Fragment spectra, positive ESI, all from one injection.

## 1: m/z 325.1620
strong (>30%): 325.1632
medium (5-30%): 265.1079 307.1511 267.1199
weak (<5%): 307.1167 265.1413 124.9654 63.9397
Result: Best ion formula, uncertain: C15H26NaO6+. This scan alone may not settle the call. Retention time: 1.2 min.

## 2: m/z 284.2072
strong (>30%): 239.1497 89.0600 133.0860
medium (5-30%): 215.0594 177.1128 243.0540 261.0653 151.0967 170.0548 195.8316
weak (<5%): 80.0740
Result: C12H30NO6+; most likely C12H26O6 as [M+NH4]+. No structure assigned. Likely class: Organooxygen compounds. (p = 0.86). Retention time: 0.9 min.
Peak formulas, by exact mass: 239.1497 = C10H23O6+; 151.0967 = C6H15O4+; 133.0860 = C6H13O3+; 89.0600 = C4H9O2+
Ranked candidates for C12H26O6 [M+NH4]+: 0.30 3,6,9,12,15-Pentaoxaheptadecan-1-ol, CCOCCOCCOCCOCCOCCO; 0.70 none of these

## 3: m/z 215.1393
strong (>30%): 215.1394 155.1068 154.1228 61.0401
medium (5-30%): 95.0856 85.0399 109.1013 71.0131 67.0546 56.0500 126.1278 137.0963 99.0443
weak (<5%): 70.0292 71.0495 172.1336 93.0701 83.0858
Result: Tentatively Dethiobiotin, CC1NC(=O)NC1CCCCCC(=O)O (C10H18N2O3, [M+H]+). (p = 0.59). Retention time: 2.4 min.
Peak formulas, by exact mass: 215.1394 = precursor; 172.1336 = C9H18NO2+; 155.1068 = C9H15O2+; 154.1228 = C9H16NO+; 137.0963 = C9H13O+; 126.1278 = C8H16N+; 109.1013 = C8H13+; 99.0443 = C5H7O2+; 95.0856 = C7H11+; 93.0701 = C7H9+; 85.0399 = C3H5N2O+; 83.0858 = C6H11+; 71.0495 = C4H7O+; 71.0131 = C3H3O2+; 70.0292 = C3H4NO+; 67.0546 = C5H7+; 56.0500 = C3H6N+
Ranked candidates for C10H18N2O3 [M+H]+: 0.59 Dethiobiotin, CC1NC(=O)NC1CCCCCC(=O)O; 0.41 none of these

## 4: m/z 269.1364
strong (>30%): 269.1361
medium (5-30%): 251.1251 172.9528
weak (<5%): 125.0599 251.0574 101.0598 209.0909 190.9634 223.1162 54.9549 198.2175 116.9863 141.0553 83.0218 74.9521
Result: Best ion formula, uncertain: C12H22NaO5+. This scan alone may not settle the call. Retention time: 1.4 min.

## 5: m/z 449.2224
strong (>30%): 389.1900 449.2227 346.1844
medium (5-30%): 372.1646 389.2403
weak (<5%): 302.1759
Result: Ranked ion formulas (unconfirmed): C22H33N4O4S+, score 0.22. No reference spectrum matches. Retention time: 1.5 min.

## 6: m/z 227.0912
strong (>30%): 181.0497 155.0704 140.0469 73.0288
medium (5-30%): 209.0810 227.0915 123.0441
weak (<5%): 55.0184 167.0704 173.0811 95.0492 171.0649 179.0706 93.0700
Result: [M+H]+ of C11H14O5, probably COc1cc(C(=O)CCO)cc(OC)c1O. Likely class: Organooxygen compounds. (p = 0.73). Retention time: 2.2 min.
Peak formulas, by exact mass: 227.0915 = precursor; 209.0810 = C11H13O4+; 181.0497 = C9H9O4+; 167.0704 = C9H11O3+; 155.0704 = C8H11O3+ (piece *c1cc(OC)c(O)c(OC)c1); 140.0469 = C7H8O3+•; 123.0441 = C7H7O2+; 73.0288 = C3H5O2+; 55.0184 = C3H3O+
Ranked candidates for C11H14O5 [M+H]+: 0.73 COc1cc(C(=O)CCO)cc(OC)c1O; 0.27 none of these

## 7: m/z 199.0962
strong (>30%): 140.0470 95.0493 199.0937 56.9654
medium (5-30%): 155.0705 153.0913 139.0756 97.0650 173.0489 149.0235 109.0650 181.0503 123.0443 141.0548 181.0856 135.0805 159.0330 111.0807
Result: C10H15O4+; most likely C10H14O4 as [M+H]+. No structure assigned. This scan alone may not settle the call. (p = 0.79). Retention time: 0.8 min.
Peak formulas, by exact mass: 181.0856 = C10H13O3+; 155.0705 = C8H11O3+; 153.0913 = C9H13O2+; 141.0548 = C7H9O3+; 140.0470 = C7H8O3+•; 139.0756 = C8H11O2+; 135.0805 = C9H11O+; 123.0443 = C7H7O2+; 111.0807 = C7H11O+; 109.0650 = C7H9O+; 97.0650 = C6H9O+; 95.0493 = C6H7O+

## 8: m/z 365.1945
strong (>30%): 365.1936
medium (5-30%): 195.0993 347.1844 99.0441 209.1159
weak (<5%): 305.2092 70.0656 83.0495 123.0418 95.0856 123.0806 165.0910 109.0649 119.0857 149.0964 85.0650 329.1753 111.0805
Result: Mass differences fit H2O to 347.1844. By mass alone: 149.0964 C10H13O+, 123.0806 C8H11O+, 119.0857 C9H11+, 111.0805 C7H11O+, 109.0649 C7H9O+, 99.0441 C5H7O2+, 95.0856 C7H11+, 85.0650 C5H9O+, 83.0495 C5H7O+, 70.0656 C4H8N+. Formula: undetermined. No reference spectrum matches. Retention time: 3.5 min.

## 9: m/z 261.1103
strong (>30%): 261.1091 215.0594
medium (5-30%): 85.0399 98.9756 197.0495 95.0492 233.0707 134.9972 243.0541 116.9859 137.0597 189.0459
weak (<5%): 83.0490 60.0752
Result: By mass alone: 95.0492 C6H7O+, 85.0399 C3H5N2O+, 83.0490 C5H7O+. Formula: undetermined. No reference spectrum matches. Retention time: 1.0 min.

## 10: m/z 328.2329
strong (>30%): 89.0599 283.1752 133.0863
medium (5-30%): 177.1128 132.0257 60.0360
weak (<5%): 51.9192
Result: Tentatively CCOCCOCCOCCOCCOCCOCCO (C14H30O7, [M+NH4]+). Likely class: Organooxygen compounds. (p = 0.63). Retention time: 1.2 min.
Peak formulas, by exact mass: 283.1752 = C12H27O7+; 177.1128 = C8H17O4+; 133.0863 = C6H13O3+; 89.0599 = C4H9O2+
Ranked candidates for C14H30O7 [M+NH4]+: 0.63 CCOCCOCCOCCOCCOCCOCCO; 0.37 none of these

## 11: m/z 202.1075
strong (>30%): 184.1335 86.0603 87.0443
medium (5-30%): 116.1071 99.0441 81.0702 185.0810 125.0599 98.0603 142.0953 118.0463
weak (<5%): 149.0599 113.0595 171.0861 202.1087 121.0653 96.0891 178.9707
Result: Best ion formula, uncertain: C9H16NO4+. Likely class: Carboxylic acids and derivatives. (p = 0.83). Retention time: 0.8 min.
Peak formulas, by exact mass: 202.1087 = precursor; 185.0810 = C9H13O4+; 149.0599 = C9H9O2+; 125.0599 = C7H9O2+; 116.1071 = C6H14NO+; 113.0595 = C6H9O2+; 99.0441 = C5H7O2+; 98.0603 = C5H8NO+; 87.0443 = C4H7O2+; 86.0603 = C4H8NO+; 81.0702 = C6H9+

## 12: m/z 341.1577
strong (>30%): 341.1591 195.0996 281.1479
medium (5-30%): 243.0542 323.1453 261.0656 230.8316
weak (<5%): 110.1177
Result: Best ion formula, uncertain: C15H26NaO7+. This scan alone may not settle the call. Retention time: 1.2 min.

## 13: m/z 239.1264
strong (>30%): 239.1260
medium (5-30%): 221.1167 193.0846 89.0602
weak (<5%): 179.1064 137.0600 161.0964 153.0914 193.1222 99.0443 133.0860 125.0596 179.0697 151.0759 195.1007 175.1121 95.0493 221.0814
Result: C11H20NaO4+; most likely C11H20O4 as [M+Na]+. No structure assigned. This scan alone may not settle the call. (p = 0.90). Retention time: 1.6 min.
Peak formulas, by exact mass: 239.1260 = precursor; 193.0846 = C9H14NaO3+; 179.1064 = C11H15O2+; 161.0964 = C11H13O+; 153.0914 = C9H13O2+; 151.0759 = C9H11O2+; 137.0600 = C8H9O2+; 133.0860 = C6H13O3+; 125.0596 = C7H9O2+; 99.0443 = C5H7O2+; 95.0493 = C6H7O+; 89.0602 = C4H9O2+

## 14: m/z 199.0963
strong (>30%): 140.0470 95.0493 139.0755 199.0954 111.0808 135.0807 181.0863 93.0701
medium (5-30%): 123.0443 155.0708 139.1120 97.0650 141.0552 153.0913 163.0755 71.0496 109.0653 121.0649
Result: C10H15O4+; most likely C10H14O4 as [M+H]+. No structure assigned. This scan alone may not settle the call. (p = 0.76). Retention time: 1.4 min.
Peak formulas, by exact mass: 199.0954 = precursor; 181.0863 = C10H13O3+; 163.0755 = C10H11O2+; 155.0708 = C8H11O3+; 153.0913 = C9H13O2+; 141.0552 = C7H9O3+; 140.0470 = C7H8O3+•; 139.0755 = C8H11O2+; 135.0807 = C9H11O+; 123.0443 = C7H7O2+; 121.0649 = C8H9O+; 111.0808 = C7H11O+; 109.0653 = C7H9O+; 97.0650 = C6H9O+; 95.0493 = C6H7O+; 93.0701 = C7H9+; 71.0496 = C4H7O+

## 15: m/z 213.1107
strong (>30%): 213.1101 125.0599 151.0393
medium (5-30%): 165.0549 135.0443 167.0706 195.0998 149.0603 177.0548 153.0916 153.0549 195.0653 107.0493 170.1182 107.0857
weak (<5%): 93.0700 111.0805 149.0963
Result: Best ion formula, uncertain: C9H18NaO4+. This spectrum alone may not be enough to confirm it. Retention time: 0.9 min.

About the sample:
Organism or sample type: Homo sapiens
Mass spectrometer: Q Exactive
Time: day 11
Material: saliva swab
Method: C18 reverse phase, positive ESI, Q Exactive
Clinical group: Staphylococcus aureus device infection
Treatment: bacteriophage therapy with antibiotics
Extract: methanol-water (4:1)
Project: Bacteriophage
